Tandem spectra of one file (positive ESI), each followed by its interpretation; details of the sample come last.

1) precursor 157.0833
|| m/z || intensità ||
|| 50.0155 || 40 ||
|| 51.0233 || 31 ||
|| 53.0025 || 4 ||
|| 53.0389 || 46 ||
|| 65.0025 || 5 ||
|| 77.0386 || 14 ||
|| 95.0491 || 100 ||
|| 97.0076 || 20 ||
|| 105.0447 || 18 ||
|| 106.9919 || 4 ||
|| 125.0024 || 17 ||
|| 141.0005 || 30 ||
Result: Tentative composition C6H14NaO3+. This spectrum alone may not be enough to confirm it. Retention time: 7.3 min.

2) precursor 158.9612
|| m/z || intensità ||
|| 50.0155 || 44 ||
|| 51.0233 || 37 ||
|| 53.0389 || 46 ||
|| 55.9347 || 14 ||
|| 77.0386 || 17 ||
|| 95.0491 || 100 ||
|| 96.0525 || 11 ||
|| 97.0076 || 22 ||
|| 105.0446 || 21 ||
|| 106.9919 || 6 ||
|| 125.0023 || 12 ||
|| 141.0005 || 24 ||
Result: Unassigned. Retention time: 7.3 min.

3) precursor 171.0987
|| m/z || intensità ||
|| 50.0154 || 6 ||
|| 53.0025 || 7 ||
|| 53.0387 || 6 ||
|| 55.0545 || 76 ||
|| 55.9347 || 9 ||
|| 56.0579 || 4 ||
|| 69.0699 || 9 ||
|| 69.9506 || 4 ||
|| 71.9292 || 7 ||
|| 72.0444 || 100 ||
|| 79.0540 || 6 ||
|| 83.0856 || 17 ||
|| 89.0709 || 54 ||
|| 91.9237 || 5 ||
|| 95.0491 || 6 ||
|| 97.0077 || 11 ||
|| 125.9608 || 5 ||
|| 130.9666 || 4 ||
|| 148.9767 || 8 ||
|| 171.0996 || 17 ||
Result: By mass alone: 95.0491 C6H7O+. Retention time: 7.4 min.

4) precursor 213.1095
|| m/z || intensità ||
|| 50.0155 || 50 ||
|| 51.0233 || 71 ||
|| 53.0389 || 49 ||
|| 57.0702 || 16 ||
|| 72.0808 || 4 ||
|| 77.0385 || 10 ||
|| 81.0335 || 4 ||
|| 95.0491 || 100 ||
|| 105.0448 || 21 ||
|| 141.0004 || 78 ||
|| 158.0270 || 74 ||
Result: By mass alone: 105.0448 C6H5N2+, 57.0702 C4H9+. Retention time: 7.4 min.

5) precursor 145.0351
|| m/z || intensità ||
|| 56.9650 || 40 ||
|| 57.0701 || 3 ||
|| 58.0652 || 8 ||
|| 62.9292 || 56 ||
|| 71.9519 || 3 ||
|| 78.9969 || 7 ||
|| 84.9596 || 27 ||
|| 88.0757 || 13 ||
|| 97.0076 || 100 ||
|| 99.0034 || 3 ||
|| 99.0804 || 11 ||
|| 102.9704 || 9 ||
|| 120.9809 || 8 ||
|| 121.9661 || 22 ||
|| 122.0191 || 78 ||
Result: No confident match or formula. Retention time: 7.3 min.

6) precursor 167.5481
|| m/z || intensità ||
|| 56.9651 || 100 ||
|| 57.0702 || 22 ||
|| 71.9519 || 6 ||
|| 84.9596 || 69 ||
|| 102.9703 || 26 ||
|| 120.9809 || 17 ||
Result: Reads as inorganic or metal-containing ion. Retention time: 7.4 min.

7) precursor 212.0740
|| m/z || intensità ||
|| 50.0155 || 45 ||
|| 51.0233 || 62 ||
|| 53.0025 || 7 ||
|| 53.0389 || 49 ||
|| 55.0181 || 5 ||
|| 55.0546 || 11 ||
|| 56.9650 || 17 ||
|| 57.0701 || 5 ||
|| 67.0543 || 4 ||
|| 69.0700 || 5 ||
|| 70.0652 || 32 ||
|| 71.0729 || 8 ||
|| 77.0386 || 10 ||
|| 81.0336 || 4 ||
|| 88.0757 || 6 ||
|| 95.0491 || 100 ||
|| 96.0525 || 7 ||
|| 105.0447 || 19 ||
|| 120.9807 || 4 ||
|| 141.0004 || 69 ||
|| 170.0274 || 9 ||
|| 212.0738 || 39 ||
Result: Tentative composition C10H14NO2S+. Retention time: 7.4 min.
Candidates for C10H13NO2S [M+H]+, with the chance of each: 44% 1-(benzenesulfonyl)pyrrolidine, O=S(=O)(c1ccccc1)N1CCCC1; 56% something else
Peak formulas, by exact mass: 212.0738 = precursor; 170.0274 = C7H8NO2S+ loss of C3H6; 141.0004 = C6H5O2S+ loss of C4H9N; 95.0491 = C6H7O+; 88.0757 = C4H10NO+; 77.0386 = C6H5+; 70.0652 = C4H8N+; 69.0700 = C5H9+; 57.0701 = C4H9+; 55.0546 = C4H7+; 55.0181 = C3H3O+; 53.0389 = C4H5+; 53.0025 = C3HO+; 51.0233 = C4H3+; 50.0155 = C4H2+•

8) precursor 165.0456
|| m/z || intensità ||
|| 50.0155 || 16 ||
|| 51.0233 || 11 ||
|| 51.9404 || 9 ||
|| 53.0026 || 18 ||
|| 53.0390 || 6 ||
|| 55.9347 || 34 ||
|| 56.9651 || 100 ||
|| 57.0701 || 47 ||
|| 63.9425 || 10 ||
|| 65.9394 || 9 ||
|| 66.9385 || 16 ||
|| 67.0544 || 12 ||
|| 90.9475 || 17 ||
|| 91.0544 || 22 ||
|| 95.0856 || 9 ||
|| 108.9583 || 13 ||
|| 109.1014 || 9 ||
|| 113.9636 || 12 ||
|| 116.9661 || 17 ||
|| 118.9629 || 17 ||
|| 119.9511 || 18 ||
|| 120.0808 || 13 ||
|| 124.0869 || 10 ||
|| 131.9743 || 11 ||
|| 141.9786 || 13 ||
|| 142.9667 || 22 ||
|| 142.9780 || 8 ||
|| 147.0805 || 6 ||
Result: By mass alone: 91.0544 C7H7+, 53.0390 C4H5+, 51.0233 C4H3+. Retention time: 7.4 min.

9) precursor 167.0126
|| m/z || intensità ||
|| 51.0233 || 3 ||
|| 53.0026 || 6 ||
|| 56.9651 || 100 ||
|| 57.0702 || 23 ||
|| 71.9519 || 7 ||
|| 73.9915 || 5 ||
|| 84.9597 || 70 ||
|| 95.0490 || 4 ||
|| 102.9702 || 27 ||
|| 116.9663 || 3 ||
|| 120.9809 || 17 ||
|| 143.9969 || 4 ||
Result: Reads as inorganic or metal-containing ion. Retention time: 7.3 min.

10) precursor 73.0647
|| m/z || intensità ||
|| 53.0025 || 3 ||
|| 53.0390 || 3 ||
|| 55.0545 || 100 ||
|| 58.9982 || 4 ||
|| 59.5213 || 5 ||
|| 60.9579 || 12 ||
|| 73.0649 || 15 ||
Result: Ion C4H9O+, likely [M+H]+ of C4H8O; structure open. Retention time: 7.4 min.
Candidates for C4H8O [M+H]+, with the chance of each: 34% Tetrahydrofuran, C1CCOC1; 8% Butanone, CCC(C)=O; 6% 2-methylpropanal, CC(C)C=O; 3% Cyclobutanol, OC1CCC1; 49% something else
Peak formulas, by exact mass: 73.0649 = precursor; 55.0545 = C4H7+ loss of H2O

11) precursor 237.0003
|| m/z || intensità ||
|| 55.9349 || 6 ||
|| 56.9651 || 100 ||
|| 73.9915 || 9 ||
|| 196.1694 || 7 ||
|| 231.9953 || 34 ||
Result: Reads as calcium adduct ion (CaC8H9N2O2S+). Retention time: 7.3 min.

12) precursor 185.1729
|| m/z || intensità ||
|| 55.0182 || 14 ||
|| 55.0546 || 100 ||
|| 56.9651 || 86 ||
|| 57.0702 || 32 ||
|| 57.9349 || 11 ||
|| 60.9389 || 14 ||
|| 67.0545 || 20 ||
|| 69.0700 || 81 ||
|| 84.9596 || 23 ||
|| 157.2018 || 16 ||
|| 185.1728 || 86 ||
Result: Tentative composition C11H22NO+. The selected precursor is its M+1 isotope peak. Retention time: 7.4 min.

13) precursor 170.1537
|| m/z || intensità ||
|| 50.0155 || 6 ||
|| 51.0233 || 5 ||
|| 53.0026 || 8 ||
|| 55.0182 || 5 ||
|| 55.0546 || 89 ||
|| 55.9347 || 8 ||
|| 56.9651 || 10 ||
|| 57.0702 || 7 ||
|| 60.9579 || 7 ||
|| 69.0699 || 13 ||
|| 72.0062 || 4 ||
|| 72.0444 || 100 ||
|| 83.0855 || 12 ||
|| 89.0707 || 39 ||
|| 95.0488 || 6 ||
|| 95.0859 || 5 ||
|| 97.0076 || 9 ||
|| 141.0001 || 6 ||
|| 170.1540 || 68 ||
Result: Ion C10H20NO+, likely [M+H]+ of C10H19NO; structure open. Retention time: 7.4 min.
Peak formulas, by exact mass: 170.1540 = precursor; 95.0859 = C7H11+ loss of C3H9NO; 83.0855 = C6H11+ loss of C4H9NO; 72.0444 = C3H6NO+ loss of C7H14; 69.0699 = C5H9+; 57.0702 = C4H9+; 55.0546 = C4H7+; 55.0182 = C3H3O+; 53.0026 = C3HO+; 51.0233 = C4H3+

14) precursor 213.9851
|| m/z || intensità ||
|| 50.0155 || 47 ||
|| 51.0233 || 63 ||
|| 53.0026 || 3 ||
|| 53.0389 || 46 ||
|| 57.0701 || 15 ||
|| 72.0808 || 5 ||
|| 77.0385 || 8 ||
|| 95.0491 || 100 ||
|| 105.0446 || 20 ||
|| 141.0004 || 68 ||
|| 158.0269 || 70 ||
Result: No annotation. Retention time: 7.4 min.

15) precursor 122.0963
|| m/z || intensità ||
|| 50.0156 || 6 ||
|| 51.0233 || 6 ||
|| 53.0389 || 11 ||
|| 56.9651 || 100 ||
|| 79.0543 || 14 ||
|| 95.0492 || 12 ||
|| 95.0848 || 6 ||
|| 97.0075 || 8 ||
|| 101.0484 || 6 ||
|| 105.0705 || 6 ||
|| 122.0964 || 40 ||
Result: Ion formula C8H12N+; adduct and structure open. This scan alone may not settle the call. Some main peaks are unassigned, so the spectrum may be mixed. Retention time: 7.3 min.

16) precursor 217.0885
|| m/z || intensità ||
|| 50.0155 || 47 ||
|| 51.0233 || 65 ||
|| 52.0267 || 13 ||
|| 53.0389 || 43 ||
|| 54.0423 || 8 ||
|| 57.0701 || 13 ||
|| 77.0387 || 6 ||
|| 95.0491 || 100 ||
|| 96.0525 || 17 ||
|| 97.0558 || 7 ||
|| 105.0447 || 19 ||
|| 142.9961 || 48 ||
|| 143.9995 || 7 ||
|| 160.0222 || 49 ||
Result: By mass alone: 95.0491 C6H7O+, 57.0701 C4H9+, 53.0389 C4H5+, 51.0233 C4H3+. Retention time: 7.3 min.

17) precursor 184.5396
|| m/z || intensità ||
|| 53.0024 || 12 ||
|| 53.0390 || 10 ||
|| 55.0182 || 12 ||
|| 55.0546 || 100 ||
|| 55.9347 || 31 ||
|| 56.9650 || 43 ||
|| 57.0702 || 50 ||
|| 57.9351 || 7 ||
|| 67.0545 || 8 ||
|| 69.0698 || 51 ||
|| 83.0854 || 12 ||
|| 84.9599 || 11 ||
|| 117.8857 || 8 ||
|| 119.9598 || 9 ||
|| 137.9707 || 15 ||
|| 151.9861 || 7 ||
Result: Not annotated. Retention time: 7.4 min.

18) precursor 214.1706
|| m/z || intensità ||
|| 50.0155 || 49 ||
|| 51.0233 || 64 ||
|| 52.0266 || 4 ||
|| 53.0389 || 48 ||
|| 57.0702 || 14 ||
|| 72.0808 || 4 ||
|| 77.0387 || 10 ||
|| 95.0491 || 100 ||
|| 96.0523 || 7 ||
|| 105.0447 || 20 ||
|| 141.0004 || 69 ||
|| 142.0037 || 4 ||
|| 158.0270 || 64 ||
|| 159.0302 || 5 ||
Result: No annotation. Retention time: 7.4 min.

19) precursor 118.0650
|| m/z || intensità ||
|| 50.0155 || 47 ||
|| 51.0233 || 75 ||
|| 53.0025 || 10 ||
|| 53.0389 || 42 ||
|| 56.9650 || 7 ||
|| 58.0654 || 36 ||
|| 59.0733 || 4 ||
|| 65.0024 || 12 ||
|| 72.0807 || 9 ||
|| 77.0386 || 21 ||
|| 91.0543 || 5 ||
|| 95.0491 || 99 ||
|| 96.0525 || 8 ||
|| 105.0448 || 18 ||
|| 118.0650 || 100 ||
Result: Ion formula C8H8N+; adduct and structure open. Retention time: 7.3 min.
Peak formulas, by exact mass: 118.0650 = precursor; 91.0543 = C7H7+ loss of HCN; 77.0386 = C6H5+ loss of C2H3N; 53.0389 = C4H5+ loss of C4H3N; 51.0233 = C4H3+ loss of C4H5N; 50.0155 = C4H2+•

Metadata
Organism or sample type: Homo sapiens
Mass spectrometer: Q Exactive
Sample: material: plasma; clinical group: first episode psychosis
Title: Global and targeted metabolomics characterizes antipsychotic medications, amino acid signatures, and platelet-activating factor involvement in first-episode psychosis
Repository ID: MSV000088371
